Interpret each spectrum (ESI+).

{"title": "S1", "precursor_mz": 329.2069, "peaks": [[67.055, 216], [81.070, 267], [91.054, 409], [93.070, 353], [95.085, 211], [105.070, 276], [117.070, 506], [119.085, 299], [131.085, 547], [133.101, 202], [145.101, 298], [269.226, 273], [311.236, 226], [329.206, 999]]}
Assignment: Fragments with one fitting formula: 145.101 C11H13+, 133.101 C10H13+, 131.085 C10H11+, 119.085 C9H11+, 117.070 C9H9+, 105.070 C8H9+, 95.085 C7H11+, 93.070 C7H9+, 91.054 C7H7+, 81.070 C6H9+, 67.055 C5H7+. Possible markers: 91.054 (benzyl or tropylium). Formula candidates: C16H29N2O5+ (score 0.42, explains 86%). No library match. Elutes at 7.0 min.

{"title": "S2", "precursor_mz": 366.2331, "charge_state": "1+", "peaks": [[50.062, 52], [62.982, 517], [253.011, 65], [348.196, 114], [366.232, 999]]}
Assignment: Best ion formula, uncertain: C19H34NaO5+. What was isolated is the M+1 isotope of that ion. Elutes at 6.6 min.

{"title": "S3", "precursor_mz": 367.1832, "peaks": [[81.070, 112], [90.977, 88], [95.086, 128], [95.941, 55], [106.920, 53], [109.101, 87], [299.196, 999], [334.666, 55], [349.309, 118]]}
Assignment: Fragments with one fitting formula: 109.101 C8H13+, 95.086 C7H11+, 81.070 C6H9+. Formula: undetermined. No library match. Elutes at 7.8 min.

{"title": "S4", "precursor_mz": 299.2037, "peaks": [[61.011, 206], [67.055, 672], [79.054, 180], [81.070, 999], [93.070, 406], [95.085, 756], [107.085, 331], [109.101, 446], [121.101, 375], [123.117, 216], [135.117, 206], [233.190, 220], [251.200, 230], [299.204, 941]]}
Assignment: Neutral losses: CH4S to 251.200. Fragments with one fitting formula: 135.117 C10H15+, 123.117 C9H15+, 121.101 C9H13+, 109.101 C8H13+, 107.085 C8H11+, 95.085 C7H11+, 93.070 C7H9+, 81.070 C6H9+, 79.054 C6H7+, 67.055 C5H7+. Formula candidates: C17H31O2S+ (score 0.38, explains 100%). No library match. Elutes at 6.9 min.

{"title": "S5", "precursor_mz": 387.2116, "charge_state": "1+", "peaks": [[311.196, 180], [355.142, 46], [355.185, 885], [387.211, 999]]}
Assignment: Neutral losses: CH4O to 355.185. Formula candidates: C18H31N2O7+ (score 0.08, explains 52%). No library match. Elutes at 6.8 min.

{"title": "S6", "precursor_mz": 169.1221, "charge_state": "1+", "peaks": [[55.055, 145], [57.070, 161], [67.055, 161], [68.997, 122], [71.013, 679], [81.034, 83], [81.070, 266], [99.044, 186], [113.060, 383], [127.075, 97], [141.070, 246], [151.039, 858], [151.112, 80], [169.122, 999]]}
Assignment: Ion C10H17O2+, likely [M+H]+ of C10H16O2; structure open. Elutes at 6.6 min.
Assigned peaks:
169.122 C10H17O2+ precursor
151.112 C10H15O+ (H2O lost)
127.075 C7H11O2+ (C3H6 lost)
113.060 C6H9O2+ (C4H8 lost)
99.044 C5H7O2+ (C5H10 lost)
81.070 C6H9+ (C4H8O2 lost)
81.034 C5H5O+ (C5H12O lost)
71.013 C3H3O2+ (C7H14 lost)
68.997 C3HO2+
67.055 C5H7+
57.070 C4H9+
55.055 C4H7+

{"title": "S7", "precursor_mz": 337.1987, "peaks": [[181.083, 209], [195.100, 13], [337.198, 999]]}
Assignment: Best ion formula, uncertain: C17H30NaO5+. Elutes at 6.1 min.
Assigned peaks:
337.198 C17H30NaO5+ precursor
195.100 C9H16NaO3+
181.083 C8H14NaO3+

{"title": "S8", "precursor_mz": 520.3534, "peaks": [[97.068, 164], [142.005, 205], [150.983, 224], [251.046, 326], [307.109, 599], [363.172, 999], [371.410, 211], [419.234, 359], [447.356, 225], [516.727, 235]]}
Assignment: Best ion formula, uncertain: C30H51NO4P+. Elutes at 7.6 min.
Assigned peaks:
419.234 C24H36O4P+
363.172 C20H28O4P+
307.109 C16H20O4P+
251.046 C12H12O4P+

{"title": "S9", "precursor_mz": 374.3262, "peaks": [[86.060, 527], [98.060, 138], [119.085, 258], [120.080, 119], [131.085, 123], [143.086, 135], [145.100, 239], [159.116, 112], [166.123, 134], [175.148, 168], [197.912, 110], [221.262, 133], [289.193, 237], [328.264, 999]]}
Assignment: Ion C21H44NO4+, likely [M+H]+ of C21H43NO4; structure open. A better scan would help confirm this. Elutes at 7.1 min.
Assigned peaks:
175.148 C13H19+
166.123 C10H16NO+
159.116 C12H15+
145.100 C11H13+
143.086 C11H11+
131.085 C10H11+
120.080 C8H10N+
119.085 C9H11+
98.060 C5H8NO+
86.060 C4H8NO+

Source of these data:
Source given for the study: environmental samples
MS platform: Q Exactive
Study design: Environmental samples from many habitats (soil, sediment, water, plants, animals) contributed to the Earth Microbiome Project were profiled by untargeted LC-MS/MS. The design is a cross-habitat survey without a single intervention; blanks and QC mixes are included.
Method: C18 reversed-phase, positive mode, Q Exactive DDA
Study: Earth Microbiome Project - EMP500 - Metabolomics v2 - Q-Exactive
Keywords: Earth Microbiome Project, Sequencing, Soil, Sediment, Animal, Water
